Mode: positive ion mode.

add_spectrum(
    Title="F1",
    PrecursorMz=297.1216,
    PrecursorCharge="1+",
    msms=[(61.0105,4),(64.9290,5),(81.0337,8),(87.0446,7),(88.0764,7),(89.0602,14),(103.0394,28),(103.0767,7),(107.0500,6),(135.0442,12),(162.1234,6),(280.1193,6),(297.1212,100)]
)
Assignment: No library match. No formula scored well. Fragments with one fitting formula: 107.0500 C7H7O+, 103.0394 C4H7O3+, 89.0602 C4H9O2+, 88.0764 C4H10NO+, 87.0446 C4H7O2+, 81.0337 C5H5O+. Commonly read as 89.0602 (polyethylene glycol unit), though other structures fit. Observed at 4.4 min.

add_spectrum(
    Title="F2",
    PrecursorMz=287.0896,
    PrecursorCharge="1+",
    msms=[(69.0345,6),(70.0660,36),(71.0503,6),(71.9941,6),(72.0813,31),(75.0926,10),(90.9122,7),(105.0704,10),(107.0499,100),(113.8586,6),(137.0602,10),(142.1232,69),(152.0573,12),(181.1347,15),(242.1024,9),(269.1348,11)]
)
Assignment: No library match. Candidate ion formulas, none certain: C12H19N2O2S2+ (71% of fragment height). Fragments with one fitting formula: 142.1232 C8H16NO+, 107.0499 C7H7O+, 105.0704 C8H9+, 75.0926 C3H11N2+, 72.0813 C4H10N+, 70.0660 C4H8N+. Commonly read as 70.0660 (proline immonium), though other structures fit. Observed at 4.4 min.

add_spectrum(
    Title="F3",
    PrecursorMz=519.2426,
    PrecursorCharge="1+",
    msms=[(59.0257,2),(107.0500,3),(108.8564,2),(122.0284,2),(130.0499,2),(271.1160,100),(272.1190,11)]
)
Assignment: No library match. Candidate ion formulas, none certain: C22H40NaO12+ (73% of fragment height). Observed at 4.5 min.

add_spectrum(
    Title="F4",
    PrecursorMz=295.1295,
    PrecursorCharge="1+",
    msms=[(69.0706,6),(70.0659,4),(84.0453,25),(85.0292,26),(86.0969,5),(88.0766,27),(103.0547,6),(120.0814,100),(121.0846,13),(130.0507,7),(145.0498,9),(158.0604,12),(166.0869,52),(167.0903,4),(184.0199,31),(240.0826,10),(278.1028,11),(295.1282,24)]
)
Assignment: [M+H]+ of C14H18N2O5, probably Glutamylphenylalanine, NC(CCC(=O)NC(Cc1ccccc1)C(=O)O)C(=O)O. Class: Carboxylic acids and derivatives. Observed at 4.8 min.
Ranked candidates for C14H18N2O5 [M+H]+: Glutamylphenylalanine, NC(CCC(=O)NC(Cc1ccccc1)C(=O)O)C(=O)O, p=0.79; something else, p=0.21
Peak assignments: 295.1282 C14H19N2O5+ (precursor); 166.0869 C9H12NO2+; 158.0604 C10H8NO+; 145.0498 C6H9O4+; 130.0507 C5H8NO3+; 120.0814 C8H10N+ phenylalanine immonium; 103.0547 C8H7+; 88.0766 C4H10NO+; 86.0969 C5H12N+; 85.0292 C4H5O2+; 84.0453 C4H6NO+; 70.0659 C4H8N+; 69.0706 C5H9+

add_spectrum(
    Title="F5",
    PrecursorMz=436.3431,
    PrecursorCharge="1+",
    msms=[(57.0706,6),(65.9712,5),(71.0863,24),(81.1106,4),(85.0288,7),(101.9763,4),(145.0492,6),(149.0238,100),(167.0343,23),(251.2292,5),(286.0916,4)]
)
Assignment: Likely formula C26H42O4 ([M+NH4]+, ion C26H46NO4+). Class: Benzene and substituted derivatives. Observed at 4.8 min.
Ranked candidates for C26H42O4 [M+NH4]+: Dinonyl phthalate, CCCCCCCCCOC(=O)c1ccccc1C(=O)OCCCCCCCCC, p=0.11; Octyl decyl phthalate, CCCCCCCCCCOC(=O)c1ccccc1C(=O)OCCCCCCCC, p=0.05; 1-O-heptyl 2-O-undecyl benzene-1,2-dicarboxylate, CCCCCCCCCCCOC(=O)c1ccccc1C(=O)OCCCCCCC, p=0.04; bis(2-ethylheptyl) benzene-1,2-dicarboxylate, CCCCCC(CC)COC(=O)c1ccccc1C(=O)OCC(CC)CCCCC, p=0.03; something else, p=0.77
Peak assignments: 167.0343 C8H7O4+; 149.0238 C8H5O3+; 85.0288 C4H5O2+; 71.0863 C5H11+; 57.0706 C4H9+

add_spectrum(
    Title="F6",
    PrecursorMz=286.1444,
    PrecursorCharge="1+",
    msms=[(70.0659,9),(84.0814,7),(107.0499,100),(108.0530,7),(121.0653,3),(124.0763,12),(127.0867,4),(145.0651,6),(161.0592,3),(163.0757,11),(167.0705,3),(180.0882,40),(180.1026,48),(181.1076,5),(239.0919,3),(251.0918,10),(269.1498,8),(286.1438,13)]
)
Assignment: Likely formula C17H19NO3 ([M+H]+, ion C17H20NO3+). Observed at 4.9 min.
Peak assignments: 286.1438 C17H20NO3+ (precursor); 180.1026 C10H14NO2+; 163.0757 C10H11O2+; 145.0651 C10H9O+; 124.0763 C7H10NO+; 107.0499 C7H7O+; 84.0814 C5H10N+; 70.0659 C4H8N+

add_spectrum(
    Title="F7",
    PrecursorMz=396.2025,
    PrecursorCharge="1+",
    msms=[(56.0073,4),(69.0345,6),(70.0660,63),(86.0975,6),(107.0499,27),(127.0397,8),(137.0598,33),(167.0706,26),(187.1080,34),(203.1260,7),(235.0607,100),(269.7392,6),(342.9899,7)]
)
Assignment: Tentative composition C20H30NO7+. Observed at 5.1 min.
Peak assignments: 235.0607 C12H11O5+; 167.0706 C9H11O3+; 137.0598 C8H9O2+; 127.0397 C6H7O3+; 107.0499 C7H7O+; 69.0345 C4H5O+

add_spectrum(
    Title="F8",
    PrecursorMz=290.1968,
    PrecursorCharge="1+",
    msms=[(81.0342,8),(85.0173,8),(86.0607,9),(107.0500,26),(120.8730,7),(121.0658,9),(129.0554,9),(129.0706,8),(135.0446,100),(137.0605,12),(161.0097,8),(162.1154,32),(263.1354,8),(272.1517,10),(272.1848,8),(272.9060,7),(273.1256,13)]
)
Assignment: Tentative composition C14H28NO5+. Observed at 5.1 min.
Peak assignments: 137.0605 C8H9O2+; 135.0446 C8H7O2+; 129.0706 C10H9+; 129.0554 C6H9O3+; 121.0658 C8H9O+; 107.0500 C7H7O+; 86.0607 C4H8NO+; 81.0342 C5H5O+

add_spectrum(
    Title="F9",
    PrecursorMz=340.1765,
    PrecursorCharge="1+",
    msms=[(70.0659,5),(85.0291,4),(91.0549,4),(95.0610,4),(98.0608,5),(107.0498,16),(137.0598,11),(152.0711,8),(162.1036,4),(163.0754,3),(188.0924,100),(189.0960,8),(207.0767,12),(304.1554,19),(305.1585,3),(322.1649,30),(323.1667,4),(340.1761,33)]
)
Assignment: Likely formula C17H25NO6 ([M+H]+, ion C17H26NO6+). Observed at 5.2 min.
Peak assignments: 340.1761 C17H26NO6+ (precursor); 304.1554 C17H22NO4+; 188.0924 C8H14NO4+; 152.0711 C8H10NO2+; 137.0598 C8H9O2+; 107.0498 C7H7O+; 98.0608 C5H8NO+; 85.0291 C4H5O2+; 70.0659 C4H8N+

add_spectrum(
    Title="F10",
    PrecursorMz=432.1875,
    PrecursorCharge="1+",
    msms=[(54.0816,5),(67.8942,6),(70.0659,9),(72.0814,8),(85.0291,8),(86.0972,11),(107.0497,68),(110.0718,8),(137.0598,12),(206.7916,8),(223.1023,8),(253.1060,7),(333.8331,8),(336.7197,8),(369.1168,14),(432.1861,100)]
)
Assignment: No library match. No formula scored well. Fragments with one fitting formula: 110.0718 C5H8N3+, 107.0497 C7H7O+, 86.0972 C5H12N+, 85.0291 C4H5O2+, 72.0814 C4H10N+, 70.0659 C4H8N+. Commonly read as 86.0972 (leucine or isoleucine immonium), though other structures fit. Observed at 5.2 min.

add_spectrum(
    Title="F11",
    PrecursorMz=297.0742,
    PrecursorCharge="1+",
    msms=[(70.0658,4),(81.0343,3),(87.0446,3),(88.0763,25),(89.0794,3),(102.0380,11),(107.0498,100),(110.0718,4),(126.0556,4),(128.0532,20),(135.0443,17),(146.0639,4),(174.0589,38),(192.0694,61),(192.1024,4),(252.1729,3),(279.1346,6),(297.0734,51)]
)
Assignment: Ion formula C12H18KO6+; adduct and structure open. This ion alone may not settle the call. Observed at 5.2 min.

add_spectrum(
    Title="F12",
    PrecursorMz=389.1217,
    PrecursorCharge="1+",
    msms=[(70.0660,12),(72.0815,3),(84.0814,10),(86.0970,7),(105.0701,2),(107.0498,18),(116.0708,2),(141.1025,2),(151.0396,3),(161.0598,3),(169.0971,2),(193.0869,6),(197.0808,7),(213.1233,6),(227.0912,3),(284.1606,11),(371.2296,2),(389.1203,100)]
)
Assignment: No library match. No formula scored well. Fragments with one fitting formula: 141.1025 C7H13N2O+, 116.0708 C5H10NO2+, 107.0498 C7H7O+, 105.0701 C8H9+, 86.0970 C5H12N+, 84.0814 C5H10N+, 72.0815 C4H10N+, 70.0660 C4H8N+. Commonly read as 86.0970 (leucine or isoleucine immonium), 84.0814 (lysine or pipecolate immonium), 70.0660 (proline immonium), though other structures fit. Observed at 5.2 min.

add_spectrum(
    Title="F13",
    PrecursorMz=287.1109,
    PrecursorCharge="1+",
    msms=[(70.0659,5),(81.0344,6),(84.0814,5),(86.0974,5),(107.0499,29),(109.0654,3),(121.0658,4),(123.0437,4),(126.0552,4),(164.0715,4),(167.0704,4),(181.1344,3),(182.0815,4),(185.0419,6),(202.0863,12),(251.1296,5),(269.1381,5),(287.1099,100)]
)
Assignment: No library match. No formula scored well. Fragments with one fitting formula: 126.0552 C6H8NO2+, 121.0658 C8H9O+, 109.0654 C7H9O+, 107.0499 C7H7O+, 86.0974 C5H12N+, 84.0814 C5H10N+, 81.0344 C5H5O+, 70.0659 C4H8N+. Commonly read as 86.0974 (leucine or isoleucine immonium), 84.0814 (lysine or pipecolate immonium), 70.0659 (proline immonium), though other structures fit. Observed at 5.3 min.

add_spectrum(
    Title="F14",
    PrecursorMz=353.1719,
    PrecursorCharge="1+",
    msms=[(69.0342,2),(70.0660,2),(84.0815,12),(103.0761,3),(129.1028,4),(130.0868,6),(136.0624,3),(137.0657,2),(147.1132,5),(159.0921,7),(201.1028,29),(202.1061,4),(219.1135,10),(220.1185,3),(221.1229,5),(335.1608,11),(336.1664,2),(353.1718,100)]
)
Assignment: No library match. No formula scored well. Fragments with one fitting formula: 159.0921 C10H11N2+, 147.1132 C6H15N2O2+, 136.0624 C5H6N5+, 130.0868 C6H12NO2+, 129.1028 C6H13N2O+, 103.0761 C5H11O2+, 84.0815 C5H10N+, 70.0660 C4H8N+, 69.0342 C4H5O+. Commonly read as 159.0921 (tryptophan immonium), 84.0815 (lysine or pipecolate immonium), though other structures fit. Observed at 5.4 min.

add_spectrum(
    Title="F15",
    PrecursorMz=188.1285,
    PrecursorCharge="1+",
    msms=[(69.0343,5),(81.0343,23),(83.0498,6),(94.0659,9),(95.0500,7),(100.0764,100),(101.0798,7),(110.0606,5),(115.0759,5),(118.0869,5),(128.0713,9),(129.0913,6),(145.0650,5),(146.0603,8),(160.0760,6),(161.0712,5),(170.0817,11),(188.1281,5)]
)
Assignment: Likely formula C9H17NO3 ([M+H]+, ion C9H18NO3+). Observed at 5.4 min.
Peak assignments: 188.1281 C9H18NO3+ (precursor); 129.0913 C7H13O2+; 128.0713 C6H10NO2+; 118.0869 C5H12NO2+; 115.0759 C6H11O2+; 110.0606 C6H8NO+; 100.0764 C5H10NO+; 95.0500 C6H7O+; 94.0659 C6H8N+; 83.0498 C5H7O+; 81.0343 C5H5O+; 69.0343 C4H5O+

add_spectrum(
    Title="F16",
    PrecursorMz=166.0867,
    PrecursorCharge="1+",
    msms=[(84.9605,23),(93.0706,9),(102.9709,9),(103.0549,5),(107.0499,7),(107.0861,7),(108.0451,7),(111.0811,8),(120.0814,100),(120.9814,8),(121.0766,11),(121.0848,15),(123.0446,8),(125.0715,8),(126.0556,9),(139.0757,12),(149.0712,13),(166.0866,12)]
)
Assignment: Likely formula C9H11NO2 ([M+H]+, ion C9H12NO2+). Observed at 5.4 min.
Ranked candidates: Cinnamic acid, O=C(O)C=Cc1ccccc1 as [M+NH4]+, p=0.10; Phenylalanine, NC(Cc1ccccc1)C(=O)O as [M+H]+, p=0.05; something else, p=0.85
Peak assignments: 166.0866 C9H12NO2+ (precursor); 139.0757 C8H11O2+; 126.0556 C6H8NO2+; 123.0446 C7H7O2+; 120.0814 C8H10N+; 111.0811 C7H11O+; 108.0451 C6H6NO+; 107.0861 C8H11+; 107.0499 C7H7O+; 103.0549 C8H7+; 93.0706 C7H9+

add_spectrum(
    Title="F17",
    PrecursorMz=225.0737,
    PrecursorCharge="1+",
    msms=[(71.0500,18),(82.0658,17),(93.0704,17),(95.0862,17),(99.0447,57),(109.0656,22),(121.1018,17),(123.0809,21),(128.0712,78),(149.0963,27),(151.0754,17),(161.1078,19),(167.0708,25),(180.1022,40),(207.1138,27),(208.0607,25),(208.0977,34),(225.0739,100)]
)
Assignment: Ion formula C9H14NaO5+; adduct and structure open. This ion alone may not settle the call. Observed at 5.4 min.

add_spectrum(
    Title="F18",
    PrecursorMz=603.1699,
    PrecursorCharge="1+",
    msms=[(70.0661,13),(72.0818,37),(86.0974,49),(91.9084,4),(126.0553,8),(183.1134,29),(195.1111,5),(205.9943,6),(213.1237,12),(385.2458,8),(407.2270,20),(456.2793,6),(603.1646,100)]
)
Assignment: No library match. No formula scored well. Fragments with one fitting formula: 126.0553 C6H8NO2+, 86.0974 C5H12N+. Commonly read as 86.0974 (leucine or isoleucine immonium), though other structures fit. Observed at 5.5 min.

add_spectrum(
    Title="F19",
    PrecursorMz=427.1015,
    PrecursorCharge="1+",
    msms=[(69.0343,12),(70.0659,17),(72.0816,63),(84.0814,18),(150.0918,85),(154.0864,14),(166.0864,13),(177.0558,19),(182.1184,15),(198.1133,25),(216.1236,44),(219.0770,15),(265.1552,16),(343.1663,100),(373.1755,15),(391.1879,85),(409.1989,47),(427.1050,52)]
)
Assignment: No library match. No formula scored well. Fragments with one fitting formula: 150.0918 C9H12NO+, 84.0814 C5H10N+, 72.0816 C4H10N+, 70.0659 C4H8N+, 69.0343 C4H5O+. Commonly read as 84.0814 (lysine or pipecolate immonium), 70.0659 (proline immonium), though other structures fit. Observed at 5.5 min.

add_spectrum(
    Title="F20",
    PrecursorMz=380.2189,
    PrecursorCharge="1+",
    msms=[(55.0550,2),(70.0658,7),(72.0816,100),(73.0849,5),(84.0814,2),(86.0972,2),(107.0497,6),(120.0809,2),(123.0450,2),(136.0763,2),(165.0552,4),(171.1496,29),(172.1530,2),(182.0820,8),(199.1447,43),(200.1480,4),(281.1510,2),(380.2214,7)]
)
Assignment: [M+H]+ of C19H29N3O5; a weak lead is Val-Val-Tyr, CC(C)C(N)C(=O)NC(C(=O)NC(Cc1ccc(O)cc1)C(=O)O)C(C)C or something close to it. Class: Polypeptides. Observed at 5.5 min.
Ranked candidates for C19H29N3O5 [M+H]+: Val-Val-Tyr, CC(C)C(N)C(=O)NC(C(=O)NC(Cc1ccc(O)cc1)C(=O)O)C(C)C, p=0.41; something else, p=0.59
Peak assignments: 380.2214 C19H30N3O5+ (precursor); 199.1447 C10H19N2O2+; 182.0820 C9H12NO3+; 171.1496 C9H19N2O+; 107.0497 C7H7O+; 72.0816 C4H10N+; 70.0658 C4H8N+

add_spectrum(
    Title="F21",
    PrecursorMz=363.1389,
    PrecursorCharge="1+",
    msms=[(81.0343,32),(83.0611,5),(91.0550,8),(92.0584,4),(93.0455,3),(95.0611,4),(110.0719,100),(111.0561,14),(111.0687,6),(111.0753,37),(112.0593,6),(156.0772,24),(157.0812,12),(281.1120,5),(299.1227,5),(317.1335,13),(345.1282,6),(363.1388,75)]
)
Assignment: Likely formula C17H19N3O6 ([M+H]+, ion C17H20N3O6+). Class: Carboxylic acids and derivatives. What was isolated is the M+1 isotope of that ion. Observed at 5.5 min.

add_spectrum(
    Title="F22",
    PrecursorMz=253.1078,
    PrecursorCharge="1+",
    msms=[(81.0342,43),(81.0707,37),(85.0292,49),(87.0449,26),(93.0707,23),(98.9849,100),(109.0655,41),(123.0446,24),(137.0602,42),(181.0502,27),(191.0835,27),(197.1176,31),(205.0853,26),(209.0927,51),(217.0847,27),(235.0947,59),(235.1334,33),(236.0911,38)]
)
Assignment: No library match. No formula scored well. Fragments with one fitting formula: 123.0446 C7H7O2+, 109.0655 C7H9O+, 93.0707 C7H9+, 87.0449 C4H7O2+, 85.0292 C4H5O2+, 81.0707 C6H9+, 81.0342 C5H5O+. Observed at 5.6 min.

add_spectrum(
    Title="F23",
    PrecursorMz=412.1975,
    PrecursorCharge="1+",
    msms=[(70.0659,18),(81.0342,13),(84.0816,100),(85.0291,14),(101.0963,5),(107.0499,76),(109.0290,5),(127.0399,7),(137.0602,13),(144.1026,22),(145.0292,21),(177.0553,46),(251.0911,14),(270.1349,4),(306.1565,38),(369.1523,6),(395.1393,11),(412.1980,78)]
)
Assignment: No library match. Candidate ion formulas, none certain: C20H30NO8+ (83% of fragment height). Assuming C20H30NO8+: fragments: 306.1565 C13H24NO7+, 270.1349 C13H20NO5+, 177.0553 C10H9O3+, 145.0292 C9H5O2+, 137.0602 C8H9O2+, 127.0399 C6H7O3+, 109.0290 C6H5O2+, 107.0499 C7H7O+, 101.0963 C6H13O+, 85.0291 C4H5O2+, 81.0342 C5H5O+. Observed at 5.6 min.

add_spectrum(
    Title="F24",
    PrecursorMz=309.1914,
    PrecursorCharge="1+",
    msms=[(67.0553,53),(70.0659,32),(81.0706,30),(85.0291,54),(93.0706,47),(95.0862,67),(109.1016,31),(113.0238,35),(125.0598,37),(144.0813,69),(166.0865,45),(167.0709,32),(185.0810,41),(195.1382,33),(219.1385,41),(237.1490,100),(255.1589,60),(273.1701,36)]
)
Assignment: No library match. No formula scored well. Precursor loses 2 H2O to 273.1701. Fragments with one fitting formula: 144.0813 C10H10N+, 109.1016 C8H13+, 95.0862 C7H11+, 93.0706 C7H9+, 85.0291 C4H5O2+, 81.0706 C6H9+, 70.0659 C4H8N+. Commonly read as 70.0659 (proline immonium), though other structures fit. Observed at 5.6 min.

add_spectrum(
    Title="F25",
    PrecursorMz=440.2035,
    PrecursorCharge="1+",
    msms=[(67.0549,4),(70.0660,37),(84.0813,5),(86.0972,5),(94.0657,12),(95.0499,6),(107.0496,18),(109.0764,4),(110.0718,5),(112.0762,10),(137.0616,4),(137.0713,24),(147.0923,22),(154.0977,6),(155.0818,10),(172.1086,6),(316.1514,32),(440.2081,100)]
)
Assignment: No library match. No formula scored well. Fragments with one fitting formula: 172.1086 C7H14N3O2+, 147.0923 C9H11N2+, 137.0713 C7H9N2O+, 112.0762 C6H10NO+, 110.0718 C5H8N3+, 109.0764 C6H9N2+, 107.0496 C7H7O+, 95.0499 C6H7O+, 94.0657 C6H8N+, 86.0972 C5H12N+, 84.0813 C5H10N+, 70.0660 C4H8N+, 67.0549 C5H7+. Commonly read as 70.0660 (proline immonium), though other structures fit. Observed at 5.6 min.

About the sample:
Source: Cyrtopodium glutiniferum
MS platform: Q Exactive Plus
Preparation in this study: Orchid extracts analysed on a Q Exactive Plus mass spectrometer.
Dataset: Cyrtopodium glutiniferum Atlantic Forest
